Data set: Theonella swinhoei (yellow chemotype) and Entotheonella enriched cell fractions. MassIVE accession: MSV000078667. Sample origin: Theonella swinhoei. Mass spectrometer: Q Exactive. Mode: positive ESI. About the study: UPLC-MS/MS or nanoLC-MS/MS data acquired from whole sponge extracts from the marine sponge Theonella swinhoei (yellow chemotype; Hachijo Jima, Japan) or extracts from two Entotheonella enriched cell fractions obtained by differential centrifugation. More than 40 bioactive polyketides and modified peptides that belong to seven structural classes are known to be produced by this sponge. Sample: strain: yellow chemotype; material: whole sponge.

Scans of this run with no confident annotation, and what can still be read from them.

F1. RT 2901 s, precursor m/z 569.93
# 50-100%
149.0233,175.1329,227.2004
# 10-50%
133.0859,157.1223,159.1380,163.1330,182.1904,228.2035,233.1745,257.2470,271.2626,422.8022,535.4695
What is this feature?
No formula scored well. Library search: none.

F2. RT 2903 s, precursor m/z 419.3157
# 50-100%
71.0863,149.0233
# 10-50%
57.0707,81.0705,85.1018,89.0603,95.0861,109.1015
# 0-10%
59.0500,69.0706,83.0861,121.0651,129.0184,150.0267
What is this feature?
Low-mass fragments fit 121.0651 C8H9O+, 109.1015 C8H13+, 95.0861 C7H11+, 89.0603 C4H9O2+, 85.1018 C6H13+, 83.0861 C6H11+, 81.0705 C6H9+, 71.0863 C5H11+, 69.0706 C5H9+, 59.0500 C3H7O+, 57.0707 C4H9+. No formula scored well. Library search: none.

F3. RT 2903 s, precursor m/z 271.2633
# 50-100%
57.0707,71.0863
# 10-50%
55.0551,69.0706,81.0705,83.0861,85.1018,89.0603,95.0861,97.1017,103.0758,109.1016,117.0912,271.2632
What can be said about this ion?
Low-mass fragments fit 117.0912 C6H13O2+, 103.0758 C5H11O2+, 97.1017 C7H13+, 89.0603 C4H9O2+, 85.1018 C6H13+, 83.0861 C6H11+, 71.0863 C5H11+, 69.0706 C5H9+. Commonly read as 89.0603 (polyethylene glycol unit), though other structures fit. No formula scored well. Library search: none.

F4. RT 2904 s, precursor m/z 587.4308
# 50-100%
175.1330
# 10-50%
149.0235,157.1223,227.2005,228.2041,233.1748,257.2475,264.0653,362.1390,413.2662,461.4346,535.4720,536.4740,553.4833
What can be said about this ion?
No formula scored well. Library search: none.

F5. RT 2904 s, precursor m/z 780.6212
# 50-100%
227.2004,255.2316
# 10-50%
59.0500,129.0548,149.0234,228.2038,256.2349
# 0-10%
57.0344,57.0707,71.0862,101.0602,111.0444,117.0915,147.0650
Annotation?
Low-mass fragments fit 129.0548 C6H9O3+, 111.0444 C6H7O2+, 71.0862 C5H11+, 59.0500 C3H7O+, 57.0707 C4H9+. No formula scored well. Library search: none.

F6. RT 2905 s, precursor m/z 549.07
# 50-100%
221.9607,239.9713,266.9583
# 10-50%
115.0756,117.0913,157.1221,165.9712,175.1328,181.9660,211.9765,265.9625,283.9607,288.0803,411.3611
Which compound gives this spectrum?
Low-mass fragments fit 117.0913 C6H13O2+, 115.0756 C6H11O2+. No formula scored well. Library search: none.

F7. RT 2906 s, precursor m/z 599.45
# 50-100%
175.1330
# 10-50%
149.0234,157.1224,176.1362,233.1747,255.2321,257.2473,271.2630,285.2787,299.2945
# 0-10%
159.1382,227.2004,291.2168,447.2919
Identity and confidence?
No formula scored well. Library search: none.

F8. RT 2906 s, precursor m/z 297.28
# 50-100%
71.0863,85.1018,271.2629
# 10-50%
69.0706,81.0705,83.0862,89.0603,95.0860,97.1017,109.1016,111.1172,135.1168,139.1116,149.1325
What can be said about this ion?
Low-mass fragments fit 111.1172 C8H15+, 109.1016 C8H13+, 97.1017 C7H13+, 95.0860 C7H11+, 89.0603 C4H9O2+, 85.1018 C6H13+, 83.0862 C6H11+, 81.0705 C6H9+, 71.0863 C5H11+, 69.0706 C5H9+. Commonly read as 89.0603 (polyethylene glycol unit), though other structures fit. No formula scored well. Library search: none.

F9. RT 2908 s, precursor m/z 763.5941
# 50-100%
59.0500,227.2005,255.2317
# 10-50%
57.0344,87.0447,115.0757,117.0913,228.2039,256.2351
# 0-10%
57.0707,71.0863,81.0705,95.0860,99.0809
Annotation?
Low-mass fragments fit 117.0913 C6H13O2+, 115.0757 C6H11O2+, 99.0809 C6H11O+, 87.0447 C4H7O2+, 59.0500 C3H7O+. No formula scored well. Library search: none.

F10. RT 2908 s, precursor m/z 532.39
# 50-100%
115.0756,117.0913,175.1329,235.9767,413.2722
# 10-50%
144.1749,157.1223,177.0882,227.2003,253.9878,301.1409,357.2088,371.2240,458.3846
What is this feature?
Low-mass fragments fit 144.1749 C9H22N+, 117.0913 C6H13O2+, 115.0756 C6H11O2+. No formula scored well. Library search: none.

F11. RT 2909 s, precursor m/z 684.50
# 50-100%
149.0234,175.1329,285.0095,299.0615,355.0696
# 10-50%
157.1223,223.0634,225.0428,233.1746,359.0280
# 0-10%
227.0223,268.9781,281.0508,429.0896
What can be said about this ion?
Reads as siloxane background ion.

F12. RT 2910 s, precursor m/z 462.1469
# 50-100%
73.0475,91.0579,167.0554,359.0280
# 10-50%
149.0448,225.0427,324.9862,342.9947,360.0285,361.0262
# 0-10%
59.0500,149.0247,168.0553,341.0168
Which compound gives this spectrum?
Reads as siloxane background ion.

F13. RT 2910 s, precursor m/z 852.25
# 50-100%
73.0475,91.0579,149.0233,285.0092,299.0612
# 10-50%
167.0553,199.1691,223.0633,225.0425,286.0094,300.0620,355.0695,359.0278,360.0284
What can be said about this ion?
Reads as siloxane background ion.

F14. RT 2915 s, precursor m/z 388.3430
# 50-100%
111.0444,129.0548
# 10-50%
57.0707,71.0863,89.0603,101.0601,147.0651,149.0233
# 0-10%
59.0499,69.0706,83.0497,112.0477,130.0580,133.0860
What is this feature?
Low-mass fragments fit 111.0444 C6H7O2+, 101.0601 C5H9O2+, 89.0603 C4H9O2+, 71.0863 C5H11+, 69.0706 C5H9+, 57.0707 C4H9+. Commonly read as 89.0603 (polyethylene glycol unit), though other structures fit. No formula scored well. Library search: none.

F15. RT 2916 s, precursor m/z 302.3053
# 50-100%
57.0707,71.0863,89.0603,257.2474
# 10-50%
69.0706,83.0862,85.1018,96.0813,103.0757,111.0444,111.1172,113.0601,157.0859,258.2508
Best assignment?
Low-mass fragments fit 103.0757 C5H11O2+, 96.0813 C6H10N+, 89.0603 C4H9O2+, 85.1018 C6H13+, 83.0862 C6H11+, 71.0863 C5H11+, 69.0706 C5H9+. Commonly read as 89.0603 (polyethylene glycol unit), though other structures fit. No formula scored well. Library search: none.

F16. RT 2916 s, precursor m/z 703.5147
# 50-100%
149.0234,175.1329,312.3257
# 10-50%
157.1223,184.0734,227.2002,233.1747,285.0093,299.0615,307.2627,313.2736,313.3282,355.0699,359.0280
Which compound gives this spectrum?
Reads as siloxane background ion. A better scan would help confirm this.

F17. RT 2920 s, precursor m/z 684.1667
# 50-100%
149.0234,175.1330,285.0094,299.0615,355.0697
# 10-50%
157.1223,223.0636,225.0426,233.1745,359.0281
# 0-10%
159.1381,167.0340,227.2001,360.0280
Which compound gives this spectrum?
Reads as siloxane background ion.

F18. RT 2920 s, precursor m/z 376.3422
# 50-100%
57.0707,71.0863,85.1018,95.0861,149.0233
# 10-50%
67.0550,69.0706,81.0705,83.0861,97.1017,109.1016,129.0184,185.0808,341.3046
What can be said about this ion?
Low-mass fragments fit 109.1016 C8H13+, 97.1017 C7H13+, 95.0861 C7H11+, 85.1018 C6H13+, 83.0861 C6H11+, 81.0705 C6H9+, 71.0863 C5H11+, 69.0706 C5H9+, 67.0550 C5H7+. No formula scored well. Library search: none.

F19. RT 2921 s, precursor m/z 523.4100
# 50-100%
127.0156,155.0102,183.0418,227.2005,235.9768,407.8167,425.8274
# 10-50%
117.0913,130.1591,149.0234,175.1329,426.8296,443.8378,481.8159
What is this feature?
Low-mass fragments fit 117.0913 C6H13O2+. No formula scored well. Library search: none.

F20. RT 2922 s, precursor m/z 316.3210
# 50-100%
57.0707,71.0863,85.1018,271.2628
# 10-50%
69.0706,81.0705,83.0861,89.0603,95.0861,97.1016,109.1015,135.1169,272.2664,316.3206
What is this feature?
Low-mass fragments fit 109.1015 C8H13+, 97.1016 C7H13+, 95.0861 C7H11+, 89.0603 C4H9O2+, 85.1018 C6H13+, 83.0861 C6H11+, 81.0705 C6H9+, 71.0863 C5H11+, 69.0706 C5H9+. Commonly read as 89.0603 (polyethylene glycol unit), though other structures fit. No formula scored well. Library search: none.

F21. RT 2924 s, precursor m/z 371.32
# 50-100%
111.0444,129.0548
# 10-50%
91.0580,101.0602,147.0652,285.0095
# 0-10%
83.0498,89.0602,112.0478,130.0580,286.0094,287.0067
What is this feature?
Low-mass fragments fit 129.0548 C6H9O3+, 111.0444 C6H7O2+, 101.0602 C5H9O2+, 89.0602 C4H9O2+. No formula scored well. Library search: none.

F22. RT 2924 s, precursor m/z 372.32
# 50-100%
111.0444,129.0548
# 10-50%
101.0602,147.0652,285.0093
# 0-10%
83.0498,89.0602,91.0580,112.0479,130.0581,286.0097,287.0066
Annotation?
Low-mass fragments fit 129.0548 C6H9O3+, 111.0444 C6H7O2+, 101.0602 C5H9O2+. No formula scored well. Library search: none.

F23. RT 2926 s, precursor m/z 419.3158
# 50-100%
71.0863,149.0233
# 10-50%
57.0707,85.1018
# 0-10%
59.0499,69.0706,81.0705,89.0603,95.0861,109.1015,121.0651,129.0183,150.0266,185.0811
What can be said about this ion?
Low-mass fragments fit 121.0651 C8H9O+, 109.1015 C8H13+, 95.0861 C7H11+, 89.0603 C4H9O2+, 85.1018 C6H13+, 81.0705 C6H9+, 71.0863 C5H11+, 69.0706 C5H9+, 59.0499 C3H7O+, 57.0707 C4H9+. No formula scored well. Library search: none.

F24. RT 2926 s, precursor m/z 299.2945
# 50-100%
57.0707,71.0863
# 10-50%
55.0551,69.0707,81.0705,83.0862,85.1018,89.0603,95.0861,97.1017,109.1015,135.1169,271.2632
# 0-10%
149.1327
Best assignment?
Low-mass fragments fit 97.1017 C7H13+, 95.0861 C7H11+, 89.0603 C4H9O2+, 85.1018 C6H13+, 83.0862 C6H11+, 81.0705 C6H9+, 71.0863 C5H11+, 69.0707 C5H9+. Commonly read as 89.0603 (polyethylene glycol unit), though other structures fit. No formula scored well. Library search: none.

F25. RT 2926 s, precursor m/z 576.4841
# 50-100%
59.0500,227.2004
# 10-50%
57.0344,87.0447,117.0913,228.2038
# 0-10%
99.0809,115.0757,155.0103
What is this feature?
Low-mass fragments fit 117.0913 C6H13O2+, 115.0757 C6H11O2+, 99.0809 C6H11O+, 87.0447 C4H7O2+, 59.0500 C3H7O+. No formula scored well. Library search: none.

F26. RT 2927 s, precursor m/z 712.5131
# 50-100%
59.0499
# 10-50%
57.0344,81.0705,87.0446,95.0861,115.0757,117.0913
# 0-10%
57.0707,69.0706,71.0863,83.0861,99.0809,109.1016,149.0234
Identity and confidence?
Low-mass fragments fit 117.0913 C6H13O2+, 115.0757 C6H11O2+, 109.1016 C8H13+, 99.0809 C6H11O+, 95.0861 C7H11+, 87.0446 C4H7O2+, 83.0861 C6H11+, 81.0705 C6H9+, 71.0863 C5H11+, 69.0706 C5H9+, 59.0499 C3H7O+, 57.0707 C4H9+. No formula scored well. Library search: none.

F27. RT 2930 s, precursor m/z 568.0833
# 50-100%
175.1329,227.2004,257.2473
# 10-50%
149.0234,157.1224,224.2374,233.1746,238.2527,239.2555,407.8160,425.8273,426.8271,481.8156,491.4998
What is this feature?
No formula scored well. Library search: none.

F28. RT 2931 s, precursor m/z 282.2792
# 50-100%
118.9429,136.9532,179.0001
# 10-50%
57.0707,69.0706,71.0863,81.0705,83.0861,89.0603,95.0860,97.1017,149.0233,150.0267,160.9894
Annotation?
Low-mass fragments fit 97.1017 C7H13+, 95.0860 C7H11+, 83.0861 C6H11+, 81.0705 C6H9+, 71.0863 C5H11+, 69.0706 C5H9+. No formula scored well. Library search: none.

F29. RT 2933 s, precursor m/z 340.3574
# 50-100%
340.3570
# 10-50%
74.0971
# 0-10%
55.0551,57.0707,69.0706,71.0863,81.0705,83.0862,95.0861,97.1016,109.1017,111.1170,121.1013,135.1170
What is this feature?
Low-mass fragments fit 135.1170 C10H15+, 121.1013 C9H13+, 111.1170 C8H15+, 109.1017 C8H13+, 97.1016 C7H13+, 95.0861 C7H11+, 83.0862 C6H11+, 81.0705 C6H9+, 74.0971 C4H12N+, 71.0863 C5H11+, 69.0706 C5H9+, 55.0551 C4H7+. No formula scored well. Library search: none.
